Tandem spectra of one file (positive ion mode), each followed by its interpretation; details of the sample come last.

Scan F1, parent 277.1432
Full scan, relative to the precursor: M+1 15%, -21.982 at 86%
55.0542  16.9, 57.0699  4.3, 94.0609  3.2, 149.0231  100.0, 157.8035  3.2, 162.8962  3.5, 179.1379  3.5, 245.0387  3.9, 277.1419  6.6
C16H21O4+; most likely C16H20O4 as [M+H]+. No structure assigned. Observed at 60 s. CE 30.
Ranked candidates for C16H20O4 [M+H]+: Phthalic acid, isobutyl 2-methylallyl ester, C=C(C)COC(=O)c1ccccc1C(=O)OCC(C)C 0.09; C=C(C)COC(=O)c1ccccc1C(=O)OCCCC (in silico) 0.04; something else 0.87

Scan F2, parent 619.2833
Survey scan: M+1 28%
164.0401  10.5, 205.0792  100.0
Tentative formulas, best first: C27H49N4O6P2S+, score 0.27. Observed at 60 s. CE 30.

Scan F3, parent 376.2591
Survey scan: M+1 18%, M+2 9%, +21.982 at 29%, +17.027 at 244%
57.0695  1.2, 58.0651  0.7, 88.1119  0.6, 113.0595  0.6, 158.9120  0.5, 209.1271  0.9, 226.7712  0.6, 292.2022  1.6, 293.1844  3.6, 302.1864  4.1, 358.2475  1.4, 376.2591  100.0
Losses from the precursor: H2O to 358.2475. Likely CC(C)(C)C(=O)Nc1cc(NC(=O)C(C)(C)C)cc(NC(=O)C(C)(C)C)c1 (C21H33N3O3, [M+H]+). Observed at 61 s. CE 30.
Ranked candidates for C21H33N3O3 [M+H]+: CC(C)(C)C(=O)Nc1cc(NC(=O)C(C)(C)C)cc(NC(=O)C(C)(C)C)c1 0.74; something else 0.26

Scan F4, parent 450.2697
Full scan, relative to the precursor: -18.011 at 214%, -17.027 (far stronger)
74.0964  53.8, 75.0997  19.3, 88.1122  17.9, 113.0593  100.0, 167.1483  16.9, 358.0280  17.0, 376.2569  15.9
Small ions: 113.0593 C6H9O2+, 88.1122 C5H14N+, 74.0964 C4H12N+. Tentative formulas, best first: C21H40NO9+, score 0.44. Observed at 61 s. CE 30.

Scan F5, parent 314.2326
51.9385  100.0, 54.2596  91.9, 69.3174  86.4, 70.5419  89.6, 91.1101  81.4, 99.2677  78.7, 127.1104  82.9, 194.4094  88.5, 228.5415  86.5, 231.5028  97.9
The ion is C17H32NO4+. This scan alone may not settle the call. Much of the strong signal is not assigned to this ion. The spectrum may be mixed. Observed at 61 s. CE 30.

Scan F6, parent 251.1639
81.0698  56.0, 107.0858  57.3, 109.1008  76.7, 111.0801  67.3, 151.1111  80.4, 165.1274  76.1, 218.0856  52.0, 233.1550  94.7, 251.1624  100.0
The ion is C15H23O3+. The spectrum may be mixed. Observed at 61 s. CE 30.
Ranked candidates for C15H22O3 [M+H]+: CC=CC1OC(=O)C2(CCCCC2)C(=O)C1(C)C 0.28; Cladosacid, CC(=CC(=O)O)CCC1C(C)=CC(=O)CC1(C)C 0.05; something else 0.67

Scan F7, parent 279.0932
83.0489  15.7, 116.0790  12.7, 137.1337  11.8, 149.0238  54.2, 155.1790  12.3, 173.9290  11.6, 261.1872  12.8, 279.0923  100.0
Small ions: 83.0489 C5H7O+. The spectrum may be mixed. Observed at 63 s. CE 30.

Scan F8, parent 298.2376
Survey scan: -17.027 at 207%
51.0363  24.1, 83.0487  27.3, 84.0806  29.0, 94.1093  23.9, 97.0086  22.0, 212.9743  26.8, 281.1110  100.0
Fragments: 84.0806 C5H10N+, 83.0487 C5H7O+. Tentative composition C17H32NO3+. Much of the strong signal is not assigned to this ion. Observed at 63 s. CE 30.

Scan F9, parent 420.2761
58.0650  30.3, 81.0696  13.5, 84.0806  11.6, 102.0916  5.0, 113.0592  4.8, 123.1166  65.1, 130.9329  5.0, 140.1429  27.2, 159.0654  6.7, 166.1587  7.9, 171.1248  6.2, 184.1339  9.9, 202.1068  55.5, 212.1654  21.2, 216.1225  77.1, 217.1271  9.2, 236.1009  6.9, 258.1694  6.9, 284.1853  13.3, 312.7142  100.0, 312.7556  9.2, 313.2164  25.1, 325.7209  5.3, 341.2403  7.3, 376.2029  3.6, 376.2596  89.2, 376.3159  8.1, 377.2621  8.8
Small ions: 140.1429 C9H18N+, 123.1166 C9H15+, 84.0806 C5H10N+, 81.0696 C6H9+, 58.0650 C3H8N+. The spectrum may be mixed. Observed at 64 s. CE 30.

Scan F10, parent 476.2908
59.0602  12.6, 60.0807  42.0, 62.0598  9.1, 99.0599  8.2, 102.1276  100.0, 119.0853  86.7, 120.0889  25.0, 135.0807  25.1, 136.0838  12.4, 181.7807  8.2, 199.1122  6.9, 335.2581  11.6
Small ions: 135.0807 C9H11O+, 119.0853 C9H11+, 102.1276 C6H16N+, 60.0807 C3H10N+, 59.0602 C2H7N2+. Tentative formulas, best first: C29H38N3O3+, score 0.67. Top candidate: [M+H]+ of C29H37N3O3. Observed at 64 s. CE 30.

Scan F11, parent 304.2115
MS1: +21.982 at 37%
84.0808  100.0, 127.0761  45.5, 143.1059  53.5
Tentative composition C15H30NO5+. This scan alone may not settle the call. Observed at 64 s. CE 30.

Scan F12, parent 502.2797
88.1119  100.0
Small ions: 88.1119 C5H14N+. Tentative formulas, best first: C28H40NO7+, score 0.76. The spectrum may be mixed. Observed at 64 s. CE 30.

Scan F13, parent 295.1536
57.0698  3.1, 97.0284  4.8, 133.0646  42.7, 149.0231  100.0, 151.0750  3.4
C16H23O5+; most likely C16H22O5 as [M+H]+. No structure assigned. The spectrum may be mixed. Observed at 65 s. CE 30.
Ranked candidates for C16H22O5 [M+H]+: Mono(2-ethyl-5-hydroxyhexyl)phthalate, CCC(CCC(C)O)COC(=O)c1ccccc1C(=O)O 0.16; butyl 2-butylperoxycarbonylbenzoate, CCCCOOC(=O)c1ccccc1C(=O)OCCCC 0.03; something else 0.81

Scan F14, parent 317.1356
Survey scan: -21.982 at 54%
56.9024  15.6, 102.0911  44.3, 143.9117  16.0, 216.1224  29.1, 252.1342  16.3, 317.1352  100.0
Tentative composition C16H22NaO5+. Another ion of the same compound would help confirm this. Observed at 66 s. CE 30.

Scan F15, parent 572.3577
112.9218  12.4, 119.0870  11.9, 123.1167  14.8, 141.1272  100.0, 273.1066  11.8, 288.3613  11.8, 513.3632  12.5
Small ions: 141.1272 C9H17O+, 123.1167 C9H15+. Observed at 66 s. CE 30.

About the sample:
Acquired on: Thermo Orbitrap ID-X Tribrid
This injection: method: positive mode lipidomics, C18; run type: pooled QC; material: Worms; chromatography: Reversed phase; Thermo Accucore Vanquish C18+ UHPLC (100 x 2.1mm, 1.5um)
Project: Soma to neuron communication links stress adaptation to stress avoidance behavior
